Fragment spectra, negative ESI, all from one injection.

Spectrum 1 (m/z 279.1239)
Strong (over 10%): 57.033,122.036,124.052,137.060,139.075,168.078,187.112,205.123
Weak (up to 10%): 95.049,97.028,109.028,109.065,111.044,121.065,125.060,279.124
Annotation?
Precursor loses C2H2O3 to 205.123. Fragments with one fitting formula: 124.052 C5H6N3O-, 122.036 C5H4N3O-. Collision energy 27.5.

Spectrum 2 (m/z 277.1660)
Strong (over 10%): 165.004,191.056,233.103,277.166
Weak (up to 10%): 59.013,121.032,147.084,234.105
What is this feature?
Candidate ion formulas, none certain: C13H25O6- (score 0.75, explains 47%). If right, neutral C13H26O6, [M-H]-. Assuming C13H25O6-: assigned ions: 233.103 C10H17O6-, 191.056 C7H11O6-. Collision energy 27.5.

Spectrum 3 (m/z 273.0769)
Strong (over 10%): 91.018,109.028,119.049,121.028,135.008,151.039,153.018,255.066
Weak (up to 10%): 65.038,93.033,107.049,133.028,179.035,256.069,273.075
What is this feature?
Precursor loses H2O to 255.066. Fragments: 255.066 C15H11O4-, 153.018 C7H5O4-, 151.039 C8H7O3-. Likely formula C15H14O5 ([M-H]-, ion C15H13O5-). Collision energy 27.5.
Chance of each structure for C15H14O5 [M-H]-: O=C(CC(O)c1ccc(O)cc1)c1ccc(O)cc1O, p=17% | O=C1CC(c2ccc(O)cc2)OC2=CC(O)=CC(O)C12, p=13% | O=C1CC(c2ccc(O)cc2)OC2=CC(O)CC(O)=C12, p=7% | none of these, p=63%

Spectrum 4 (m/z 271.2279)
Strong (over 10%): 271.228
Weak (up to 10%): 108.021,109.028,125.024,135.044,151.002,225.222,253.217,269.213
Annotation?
Precursor loses H2O to 253.217, CH2O2 to 225.222. Main product ions: 253.217 C16H29O2-, 225.222 C15H29O-. The ion is C16H31O3-. Collision energy 27.5.

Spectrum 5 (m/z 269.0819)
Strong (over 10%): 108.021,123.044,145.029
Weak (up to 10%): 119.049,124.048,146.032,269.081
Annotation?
The ion is C16H13O4-. Collision energy 27.5.

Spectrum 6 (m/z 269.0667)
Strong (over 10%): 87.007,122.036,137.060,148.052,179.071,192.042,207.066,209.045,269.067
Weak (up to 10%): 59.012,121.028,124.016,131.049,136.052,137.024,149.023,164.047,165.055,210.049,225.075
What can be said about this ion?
Precursor loses C2H4O2 to 209.045. Fragments with one fitting formula: 122.036 C5H4N3O-. Collision energy 27.5.

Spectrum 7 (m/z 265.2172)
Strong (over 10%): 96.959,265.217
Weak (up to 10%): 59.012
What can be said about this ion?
Best ion formula, uncertain: C17H29O2-. Collision energy 27.5.

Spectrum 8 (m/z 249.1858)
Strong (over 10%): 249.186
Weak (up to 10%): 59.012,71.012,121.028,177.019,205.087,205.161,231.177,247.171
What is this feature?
Likely formula C16H26O2 ([M-H]-, ion C16H25O2-). Collision energy 27.5.
